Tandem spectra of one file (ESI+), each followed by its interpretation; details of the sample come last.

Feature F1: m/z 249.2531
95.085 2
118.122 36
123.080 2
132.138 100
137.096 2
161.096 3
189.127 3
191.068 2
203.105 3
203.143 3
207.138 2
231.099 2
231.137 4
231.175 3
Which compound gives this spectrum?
Small ions: 132.138 C7H18NO+, 118.122 C6H16NO+. No confident formula. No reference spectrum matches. Observed at 33.0 min.

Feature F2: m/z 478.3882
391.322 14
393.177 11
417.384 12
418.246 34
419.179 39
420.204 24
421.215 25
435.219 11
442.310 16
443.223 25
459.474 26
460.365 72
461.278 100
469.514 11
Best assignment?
Ion formula probably C29H52NO4+. This scan alone may not settle the call. Observed at 32.4 min.

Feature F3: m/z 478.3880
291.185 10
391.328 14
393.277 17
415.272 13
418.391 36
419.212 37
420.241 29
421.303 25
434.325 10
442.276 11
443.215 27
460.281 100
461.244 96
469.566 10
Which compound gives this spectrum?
Ion formula probably C29H52NO4+. Observed at 34.0 min.

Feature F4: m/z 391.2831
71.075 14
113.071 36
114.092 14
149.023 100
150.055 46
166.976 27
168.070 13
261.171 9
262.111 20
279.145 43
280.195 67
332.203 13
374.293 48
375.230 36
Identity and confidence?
Ion formula probably C24H39O4+. Much of the strong signal is not assigned to this ion. Observed at 33.9 min.

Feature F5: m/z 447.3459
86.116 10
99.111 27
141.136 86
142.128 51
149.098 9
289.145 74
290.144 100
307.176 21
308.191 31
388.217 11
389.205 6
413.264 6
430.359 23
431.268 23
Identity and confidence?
Ion formula probably C28H47O4+. Much of the strong signal is not assigned to this ion. Observed at 32.9 min.

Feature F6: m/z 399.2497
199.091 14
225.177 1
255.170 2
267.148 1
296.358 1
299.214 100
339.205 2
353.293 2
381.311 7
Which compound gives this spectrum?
[M+H]+ of C18H39O7P, probably Tri(butoxyethyl)phosphate, CCCCOCCOP(=O)(OCCOCCCC)OCCOCCCC. Class: Organic phosphoric acids and derivatives. This scan alone may not settle the call. Confidence 0.77. Observed at 33.9 min.
Structure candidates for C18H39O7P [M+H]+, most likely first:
- Tri(butoxyethyl)phosphate, CCCCOCCOP(=O)(OCCOCCCC)OCCOCCCC: 77%
- something else: 23%

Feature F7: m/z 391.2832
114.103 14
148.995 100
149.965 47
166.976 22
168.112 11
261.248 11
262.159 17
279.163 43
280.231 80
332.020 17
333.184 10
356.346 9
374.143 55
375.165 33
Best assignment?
The ion is C24H39O4+. This scan alone may not settle the call. Much of the strong signal is not assigned to this ion. Observed at 33.4 min.

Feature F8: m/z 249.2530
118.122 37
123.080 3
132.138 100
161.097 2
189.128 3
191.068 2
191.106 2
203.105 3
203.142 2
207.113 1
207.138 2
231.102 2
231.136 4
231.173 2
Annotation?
Small ions: 132.138 C7H18NO+, 118.122 C6H16NO+. No confident formula. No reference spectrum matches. Observed at 34.0 min.

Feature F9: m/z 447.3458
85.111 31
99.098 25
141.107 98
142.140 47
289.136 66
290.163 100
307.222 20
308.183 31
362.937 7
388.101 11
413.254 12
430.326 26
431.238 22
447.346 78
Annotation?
Ion formula probably C28H47O4+. This scan alone may not settle the call. Much of the strong signal is not assigned to this ion. Observed at 34.0 min.

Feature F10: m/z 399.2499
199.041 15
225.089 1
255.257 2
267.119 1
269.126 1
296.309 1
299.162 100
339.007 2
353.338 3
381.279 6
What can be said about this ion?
[M+H]+ of C18H39O7P, probably Tri(butoxyethyl)phosphate, CCCCOCCOP(=O)(OCCOCCCC)OCCOCCCC. Class: Organic phosphoric acids and derivatives. This scan alone may not settle the call. Confidence 0.77. Observed at 32.8 min.
Structure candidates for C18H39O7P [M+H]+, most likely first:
- Tri(butoxyethyl)phosphate, CCCCOCCOP(=O)(OCCOCCCC)OCCOCCCC: 77%
- something else: 23%

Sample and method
Instrument: LTQ Velos ETD
Method: LC-MS/MS lipidomics positive mode
Run type: pooled QC
Title: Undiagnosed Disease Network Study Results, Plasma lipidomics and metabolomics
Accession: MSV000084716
